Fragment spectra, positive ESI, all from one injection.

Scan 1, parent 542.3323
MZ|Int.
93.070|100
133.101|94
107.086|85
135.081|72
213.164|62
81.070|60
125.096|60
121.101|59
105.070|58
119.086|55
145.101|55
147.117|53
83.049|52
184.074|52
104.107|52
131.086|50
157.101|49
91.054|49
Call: Tentative formulas, best first: C28H48NO9+ 0.81. If C28H48NO9+: fragments: 213.164 C16H21+, 157.101 C12H13+, 147.117 C11H15+, 145.101 C11H13+, 135.081 C9H11O+, 133.101 C10H13+, 131.086 C10H11+, 125.096 C8H13O+, 121.101 C9H13+, 119.086 C9H11+, 107.086 C8H11+, 105.070 C8H9+, 93.070 C7H9+, 91.054 C7H7+, 83.049 C5H7O+, 81.070 C6H9+. It comes off at 600 s.

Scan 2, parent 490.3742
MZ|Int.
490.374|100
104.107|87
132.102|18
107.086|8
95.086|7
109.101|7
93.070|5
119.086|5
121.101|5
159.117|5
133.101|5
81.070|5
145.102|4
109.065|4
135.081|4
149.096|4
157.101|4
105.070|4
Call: Tentatively LDGCC 16:0, CCCCCCCCCCCCCCCC(=O)OCC(O)COC(OCC[N+](C)(C)C)C(=O)[O-] or a related isomer (C26H51NO7, [M+H]+). Estimated probability 0.68. It comes off at 601 s.
Peak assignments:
- m/z 81.070 C6H9+
- m/z 93.070 C7H9+
- m/z 95.086 C7H11+
- m/z 104.107 C5H14NO+
- m/z 105.070 C8H9+
- m/z 107.086 C8H11+
- m/z 109.065 C7H9O+
- m/z 109.101 C8H13+
- m/z 119.086 C9H11+
- m/z 121.101 C9H13+
- m/z 132.102 C6H14NO2+
- m/z 133.101 C10H13+
- m/z 135.081 C9H11O+
- m/z 145.102 C11H13+
- m/z 149.096 C10H13O+
- m/z 157.101 C12H13+
- m/z 159.117 C12H15+
- m/z 490.374 C26H52NO7+ (precursor)
Candidates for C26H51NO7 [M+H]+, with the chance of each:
- 0.68 LDGCC 16:0, CCCCCCCCCCCCCCCC(=O)OCC(O)COC(OCC[N+](C)(C)C)C(=O)[O-]
- 0.32 other

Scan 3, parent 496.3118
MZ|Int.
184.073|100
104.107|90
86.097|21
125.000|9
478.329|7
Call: Fragments with one fitting formula: 104.107 C5H14NO+, 86.097 C5H12N+. Commonly read as 104.107 (choline), though other structures fit. It comes off at 602 s.

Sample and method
Source given for the study: Ocean Environmental Samples
Acquired on: Q Exactive
Method: Q Exactive
Title: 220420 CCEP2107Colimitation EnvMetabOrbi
Tags: Ocean
MassIVE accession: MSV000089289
